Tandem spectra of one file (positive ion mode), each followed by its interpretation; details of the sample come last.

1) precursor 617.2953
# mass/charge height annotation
55.055 0.03
69.070 0.04
70.065 0.47 C4H8N+
72.081 0.25 C4H10N+
84.045 0.07 C4H6NO+
84.081 0.11 C5H10N+
86.097 1.00 C5H12N+
87.056 0.03
91.926 0.05
97.065 0.03
101.071 0.05 C4H9N2O+
102.055 0.05 C4H8NO2+
104.053 0.03
104.107 0.16 C5H14NO+
110.071 0.12 C5H8N3+
118.087 0.04 C5H12NO2+
120.081 0.25 C8H10N+
126.022 0.05
129.102 0.07
136.076 0.04 C8H10NO+
159.838 0.03
175.119 0.04 C6H15N4O2+
184.074 0.20 C9H12O4+•
209.134 0.03
215.138 0.03
270.111 0.03
378.687 0.03
Interpretation: Best ion formula, uncertain: C34H41N4O7+. This ion alone may not settle the call. Elutes at 4.0 min.

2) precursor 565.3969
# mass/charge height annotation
60.056 0.03
70.066 0.14 C4H8N+
72.081 0.06 C4H10N+
84.045 0.04 C4H6NO+
84.081 0.04 C5H10N+
86.097 0.31 C5H12N+
102.055 0.01 C4H8NO2+
110.072 0.01 C5H8N3+
112.087 0.02 C5H10N3+
115.087 0.05 C5H11N2O+
116.071 0.04 C5H10NO2+
120.081 0.05 C8H10N+
129.102 0.04
156.101 0.01
158.093 0.11 C6H12N3O2+
175.119 0.18 C6H15N4O2+
183.113 0.02 C9H15N2O2+
201.124 0.23 C9H17N2O3+
202.127 0.02
209.133 0.02 C16H17+
211.148 0.01
229.118 0.09 C10H17N2O4+
259.107 0.01
319.243 0.02
337.252 0.04
342.205 0.01
494.336 0.02
565.397 1.00 C30H53N4O6+ precursor
Interpretation: Tentatively Arg-CA, CC(CCC(=O)NC(CCCNC(=N)N)C(=O)O)C1CCC2C3C(O)CC4CC(O)CCC4(C)C3CC(O)C12C or a related isomer (C30H52N4O6, [M+H]+). Likely class: Steroids and steroid derivatives. Elutes at 4.0 min.

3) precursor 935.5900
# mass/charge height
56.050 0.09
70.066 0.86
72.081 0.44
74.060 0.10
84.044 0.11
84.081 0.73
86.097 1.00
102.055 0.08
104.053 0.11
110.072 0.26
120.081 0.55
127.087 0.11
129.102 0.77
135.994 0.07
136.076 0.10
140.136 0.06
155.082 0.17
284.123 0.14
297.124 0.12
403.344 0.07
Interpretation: By mass alone: 155.082 C7H11N2O2+, 136.076 C8H10NO+, 127.087 C6H11N2O+, 120.081 C8H10N+, 110.072 C5H8N3+, 102.055 C4H8NO2+, 86.097 C5H12N+, 84.081 C5H10N+, 84.044 C4H6NO+, 74.060 C3H8NO+, 72.081 C4H10N+, 70.066 C4H8N+, 56.050 C3H6N+. Often a marker: 120.081 (phenylalanine immonium), 110.072 (histidine immonium), 86.097 (leucine or isoleucine immonium); isomers are possible. No formula scored well. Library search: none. Elutes at 4.2 min.

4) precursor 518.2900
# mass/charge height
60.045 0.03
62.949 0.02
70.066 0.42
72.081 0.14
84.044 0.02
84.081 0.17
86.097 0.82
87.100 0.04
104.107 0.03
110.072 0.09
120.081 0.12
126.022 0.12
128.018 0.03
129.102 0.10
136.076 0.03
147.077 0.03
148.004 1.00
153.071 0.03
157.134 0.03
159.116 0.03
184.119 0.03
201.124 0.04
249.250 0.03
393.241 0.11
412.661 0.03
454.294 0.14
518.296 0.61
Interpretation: By mass alone: 120.081 C8H10N+, 110.072 C5H8N3+, 86.097 C5H12N+, 84.081 C5H10N+, 72.081 C4H10N+, 70.066 C4H8N+. Often a marker: 86.097 (leucine or isoleucine immonium), 84.081 (lysine or pipecolate immonium), 70.066 (proline immonium); isomers are possible. No formula scored well. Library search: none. Elutes at 4.0 min.

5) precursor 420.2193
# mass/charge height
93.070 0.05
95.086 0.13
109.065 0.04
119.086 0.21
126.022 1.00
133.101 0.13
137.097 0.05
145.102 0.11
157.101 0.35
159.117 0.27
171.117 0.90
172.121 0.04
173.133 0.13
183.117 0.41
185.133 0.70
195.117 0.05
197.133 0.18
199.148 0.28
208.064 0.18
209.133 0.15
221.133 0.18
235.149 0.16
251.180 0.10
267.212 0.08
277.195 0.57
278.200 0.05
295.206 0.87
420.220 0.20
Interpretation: By mass alone: 173.133 C13H17+, 171.117 C13H15+, 159.117 C12H15+, 157.101 C12H13+, 145.102 C11H13+, 137.097 C9H13O+, 133.101 C10H13+, 119.086 C9H11+, 95.086 C7H11+, 93.070 C7H9+. Tentative formulas, best first: C23H34NO4S+, score 0.34. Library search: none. Elutes at 4.1 min.

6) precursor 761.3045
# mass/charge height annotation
55.055 0.05 C4H7+
56.050 0.07 C3H6N+
70.066 0.70 C4H8N+
72.081 0.56 C4H10N+
74.060 0.06 C3H8NO+
84.045 0.23 C4H6NO+
84.081 0.36 C5H10N+
86.097 0.95 C5H12N+
87.055 0.06 C3H7N2O+
87.100 0.04
101.071 0.07 C4H9N2O+
102.055 0.14 C4H8NO2+
110.072 0.21 C5H8N3+
120.081 0.33 C8H10N+
129.102 0.28
136.076 0.15 C8H10NO+
159.093 0.06 C10H11N2+
215.139 0.05 C10H19N2O3+
227.119 0.07 C14H15N2O+
267.114 0.20 C16H15N2O2+
282.112 0.05
285.124 0.57 C16H17N2O3+
286.131 0.07
287.138 0.27 C16H19N2O3+
299.139 1.00 C17H19N2O3+
300.146 0.13 C14H22NO6+
568.246 0.07 C33H34N3O6+
585.273 0.24 C33H37N4O6+
Interpretation: Tentatively C=CC1=C(C)C(=CC2=NC(Cc3[nH]c(C=C4NC(=O)C(C)=C4C=C)c(C)c3CCC(=O)OC3OC(C(=O)O)C(O)C(O)C3O)C(CCC(=O)O)=C2C)NC1=O or a related isomer (C39H44N4O12, [M+H]+). Elutes at 4.0 min.
Candidates for C39H44N4O12 [M+H]+, with the chance of each: C=CC1=C(C)C(=CC2=NC(Cc3[nH]c(C=C4NC(=O)C(C)=C4C=C)c(C)c3CCC(=O)OC3OC(C(=O)O)C(O)C(O)C3O)C(CCC(=O)O)=C2C)NC1=O (0.24); Bilirubin glucuronide, C=CC1=C(C)C(=Cc2[nH]c(Cc3[nH]c(C=C4NC(=O)C(C)=C4C=C)c(C)c3CCC(=O)O)c(CCC(=O)OC3OC(C(=O)O)C(O)C(O)C3O)c2C)NC1=O (0.21); C=CC1=C(C)C(=Cc2[nH]c(Cc3[nH]c(C=C4NC(=O)C(C)=C4C=C)c(C)c3CCC(=O)OC3C(O)C(O)OC(C(=O)O)C3O)c(CCC(=O)O)c2C)NC1=O (0.04); C=CC1=C(C)C(=Cc2[nH]c(Cc3[nH]c(C=C4NC(=O)C(C)=C4C=C)c(C)c3CCC(=O)O)c(CCC(=O)OC3C(O)C(O)OC(C(=O)O)C3O)c2C)NC1=O (0.04); none of these (0.47)

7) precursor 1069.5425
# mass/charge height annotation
55.055 0.04 C4H7+
70.065 0.35 C4H8N+
72.081 0.23 C4H10N+
84.045 0.07 C4H6NO+
84.081 0.23 C5H10N+
86.097 0.36 C5H12N+
91.925 0.08
126.022 0.06 C2H8NO3S+
129.102 0.25
165.830 0.06
210.080 0.07 C7H16NO4S+
337.253 0.07
462.270 0.09
463.285 0.07
500.215 1.00
518.227 0.10
522.350 0.06
536.239 0.10
554.248 0.47
879.664 0.07
Interpretation: Best ion formula, uncertain: C52H90KN2O14S2+. This ion alone may not settle the call. Elutes at 4.2 min.

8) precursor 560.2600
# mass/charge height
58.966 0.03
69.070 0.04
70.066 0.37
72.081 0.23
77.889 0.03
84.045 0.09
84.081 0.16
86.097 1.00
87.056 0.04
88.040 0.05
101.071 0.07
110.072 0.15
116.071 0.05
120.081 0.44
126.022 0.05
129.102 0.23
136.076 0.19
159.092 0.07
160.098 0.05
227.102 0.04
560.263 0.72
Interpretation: By mass alone: 159.092 C10H11N2+, 136.076 C8H10NO+, 120.081 C8H10N+, 116.071 C5H10NO2+, 110.072 C5H8N3+, 101.071 C4H9N2O+, 86.097 C5H12N+, 84.081 C5H10N+, 84.045 C4H6NO+, 72.081 C4H10N+, 70.066 C4H8N+. Often a marker: 136.076 (tyrosine immonium), 120.081 (phenylalanine immonium), 86.097 (leucine or isoleucine immonium); isomers are possible. Tentative formulas, best first: C28H38N3O9+, score 0.19. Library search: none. Elutes at 4.0 min.

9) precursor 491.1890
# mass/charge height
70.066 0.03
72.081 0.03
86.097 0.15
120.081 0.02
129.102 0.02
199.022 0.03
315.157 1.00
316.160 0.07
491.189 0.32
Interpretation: Mass differences fit C6H8O6 to 315.157. By mass alone: 86.097 C5H12N+. No formula scored well. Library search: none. Elutes at 4.1 min.

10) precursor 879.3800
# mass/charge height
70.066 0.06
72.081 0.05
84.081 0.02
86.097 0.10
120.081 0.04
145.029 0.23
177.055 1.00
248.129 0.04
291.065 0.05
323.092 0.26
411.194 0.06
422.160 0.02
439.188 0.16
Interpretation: By mass alone: 86.097 C5H12N+, 72.081 C4H10N+, 70.066 C4H8N+. No formula scored well. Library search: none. Elutes at 4.1 min.

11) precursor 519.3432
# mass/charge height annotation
56.050 0.10 C3H6N+
61.011 0.04
70.066 0.09 C4H8N+
72.081 0.36 C4H10N+
84.045 0.10 C4H6NO+
84.081 0.12 C5H10N+
86.097 0.35 C5H12N+
101.071 0.04 C4H9N2O+
104.053 0.20
129.066 0.29 C5H9N2O2+
129.103 0.39
130.050 0.28 C5H8NO3+
143.118 0.09 C7H15N2O+
147.077 0.38 C5H11N2O3+
148.004 1.00
157.099 0.05
166.053 0.05
209.133 0.08 C16H17+
213.165 0.05 C16H21+
217.138 0.13
227.144 0.09 C16H19O+
286.139 0.04
319.242 0.16
337.253 0.43 C24H33O+
395.257 0.13 C26H35O3+
483.323 0.20 C29H43N2O4+ (loss of 2 H2O)
484.249 0.04
502.259 0.10
Interpretation: Tentatively Gln-CA, CC(CCC(=O)NC(CCC(N)=O)C(=O)O)C1CCC2C3C(O)CC4CC(O)CCC4(C)C3CC(O)C12C or a related isomer (C29H48N2O7, [M+H-H2O]+). Likely class: Steroids and steroid derivatives. Elutes at 4.3 min.

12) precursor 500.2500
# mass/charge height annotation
85.029 0.04
95.086 0.03
126.022 0.21
128.018 0.05
141.018 0.15 C6H5O4+
151.076 1.00 C9H11O2+
152.079 0.04
159.118 0.03
163.076 0.05 C10H11O2+
175.076 0.13 C11H11O2+
177.091 0.05 C11H13O2+
191.107 0.39 C12H15O2+
203.107 0.05 C13H15O2+
209.133 0.03
210.136 0.03
217.086 0.04 C13H13O3+
247.097 0.03
261.185 0.04 C17H25O2+
271.169 0.16 C18H23O2+
289.180 0.59 C18H25O3+
290.183 0.04
291.086 0.04
307.190 0.08 C18H27O4+
320.246 0.04
337.253 0.03
338.256 0.08
463.270 0.08
464.271 0.04
Interpretation: C24H38NO10+; most likely C24H34O10 as [M+NH4]+. No structure assigned. Elutes at 4.3 min.

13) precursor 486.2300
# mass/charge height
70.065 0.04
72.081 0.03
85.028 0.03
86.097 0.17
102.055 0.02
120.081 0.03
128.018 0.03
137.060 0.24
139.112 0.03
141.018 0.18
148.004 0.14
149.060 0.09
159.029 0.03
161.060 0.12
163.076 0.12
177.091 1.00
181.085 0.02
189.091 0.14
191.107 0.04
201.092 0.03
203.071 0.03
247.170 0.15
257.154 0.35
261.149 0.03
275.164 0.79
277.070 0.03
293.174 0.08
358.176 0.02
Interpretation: By mass alone: 86.097 C5H12N+. Often a marker: 86.097 (leucine or isoleucine immonium); isomers are possible. Tentative formulas, best first: C18H36N3O12+, score 0.44. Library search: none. Elutes at 4.1 min.

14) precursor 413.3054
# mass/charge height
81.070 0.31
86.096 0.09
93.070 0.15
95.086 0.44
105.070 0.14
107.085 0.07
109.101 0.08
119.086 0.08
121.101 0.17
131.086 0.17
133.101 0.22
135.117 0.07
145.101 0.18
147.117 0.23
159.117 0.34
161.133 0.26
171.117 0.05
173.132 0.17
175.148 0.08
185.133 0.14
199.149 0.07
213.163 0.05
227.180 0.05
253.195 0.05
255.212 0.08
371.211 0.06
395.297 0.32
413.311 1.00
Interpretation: By mass alone: 173.132 C13H17+, 171.117 C13H15+, 161.133 C12H17+, 159.117 C12H15+, 147.117 C11H15+, 145.101 C11H13+, 135.117 C10H15+, 133.101 C10H13+, 131.086 C10H11+, 121.101 C9H13+, 119.086 C9H11+, 109.101 C8H13+, 107.085 C8H11+, 105.070 C8H9+, 95.086 C7H11+, 93.070 C7H9+, 86.096 C5H12N+, 81.070 C6H9+. Often a marker: 86.096 (leucine or isoleucine immonium); isomers are possible. No formula scored well. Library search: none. Elutes at 4.3 min.

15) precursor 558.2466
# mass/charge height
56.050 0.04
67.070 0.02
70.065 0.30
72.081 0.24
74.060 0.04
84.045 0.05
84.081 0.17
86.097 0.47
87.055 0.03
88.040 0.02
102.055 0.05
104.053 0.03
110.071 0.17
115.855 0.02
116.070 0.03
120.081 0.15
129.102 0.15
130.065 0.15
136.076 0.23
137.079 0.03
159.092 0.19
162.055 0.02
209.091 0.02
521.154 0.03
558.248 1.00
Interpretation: By mass alone: 159.092 C10H11N2+, 136.076 C8H10NO+, 130.065 C9H8N+, 120.081 C8H10N+, 110.071 C5H8N3+, 102.055 C4H8NO2+, 87.055 C3H7N2O+, 86.097 C5H12N+, 84.081 C5H10N+, 84.045 C4H6NO+, 74.060 C3H8NO+, 72.081 C4H10N+, 70.065 C4H8N+, 56.050 C3H6N+. Often a marker: 159.092 (tryptophan immonium), 136.076 (tyrosine immonium), 130.065 (indole methylene); isomers are possible. No formula scored well. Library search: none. Elutes at 4.1 min.

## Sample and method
Organism or sample type: Mus musculus
Mass spectrometer: Q Exactive
Material: ileum
Extract: methanol-water (1:1)
Method: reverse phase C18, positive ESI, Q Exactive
Data set: ABX 3D Mouse Plates 1-16
